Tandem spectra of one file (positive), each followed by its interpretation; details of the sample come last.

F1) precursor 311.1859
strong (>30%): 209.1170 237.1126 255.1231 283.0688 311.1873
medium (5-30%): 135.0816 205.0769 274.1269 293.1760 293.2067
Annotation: Ion formula probably C17H27O5+. This spectrum alone may not be enough to confirm it. Confidence 0.62. Elutes at 27 s.
Annotated peaks: m/z 135.0816 C9H11O+; m/z 209.1170 C12H17O3+; m/z 237.1126 C13H17O4+ (C4H10O lost); m/z 255.1231 C13H19O5+ (C4H8 lost); m/z 293.1760 C17H25O4+ (H2O lost); m/z 311.1873 C17H27O5+ (precursor)

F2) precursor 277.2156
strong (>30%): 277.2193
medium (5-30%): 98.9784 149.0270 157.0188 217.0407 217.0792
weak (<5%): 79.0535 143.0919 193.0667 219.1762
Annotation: No formula scored well. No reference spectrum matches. Elutes at 32 s.

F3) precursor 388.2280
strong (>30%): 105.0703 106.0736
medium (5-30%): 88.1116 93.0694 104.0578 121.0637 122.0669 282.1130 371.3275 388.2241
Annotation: Fragments with one fitting formula: 105.0703 C8H9+, 88.1116 C5H14N+. No formula scored well. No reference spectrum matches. Elutes at 32 s.

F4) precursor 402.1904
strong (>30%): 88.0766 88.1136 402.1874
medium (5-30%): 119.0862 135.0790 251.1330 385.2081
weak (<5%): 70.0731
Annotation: Fragments with one fitting formula: 119.0862 C9H11+, 88.0766 C4H10NO+. No formula scored well. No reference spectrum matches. Elutes at 38 s.

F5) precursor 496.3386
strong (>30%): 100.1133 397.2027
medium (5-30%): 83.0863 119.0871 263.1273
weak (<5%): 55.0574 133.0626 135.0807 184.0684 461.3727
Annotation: Fragments with one fitting formula: 100.1133 C6H14N+, 83.0863 C6H11+. No formula scored well. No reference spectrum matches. Elutes at 71 s.

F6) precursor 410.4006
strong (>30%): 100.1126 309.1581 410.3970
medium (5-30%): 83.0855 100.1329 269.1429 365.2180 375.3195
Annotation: Fragments with one fitting formula: 100.1126 C6H14N+, 83.0855 C6H11+. No formula scored well. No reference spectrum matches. Elutes at 104 s.

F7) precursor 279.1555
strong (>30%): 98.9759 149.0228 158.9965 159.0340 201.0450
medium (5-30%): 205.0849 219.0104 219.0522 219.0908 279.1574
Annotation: Likely calcium adduct ion: CaC10H27N2O4+. Confidence 0.73. Elutes at 129 s.

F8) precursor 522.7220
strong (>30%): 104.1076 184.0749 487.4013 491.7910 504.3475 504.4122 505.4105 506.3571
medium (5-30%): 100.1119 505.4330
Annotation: Fragments with one fitting formula: 104.1076 C5H14NO+, 100.1119 C6H14N+. Possible markers: 104.1076 (choline). No formula scored well. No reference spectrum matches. Elutes at 143 s.

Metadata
Organism: Homo sapiens
Treatment: rest
Clinical group: scleroderma with PAH
Material: plasma
Method: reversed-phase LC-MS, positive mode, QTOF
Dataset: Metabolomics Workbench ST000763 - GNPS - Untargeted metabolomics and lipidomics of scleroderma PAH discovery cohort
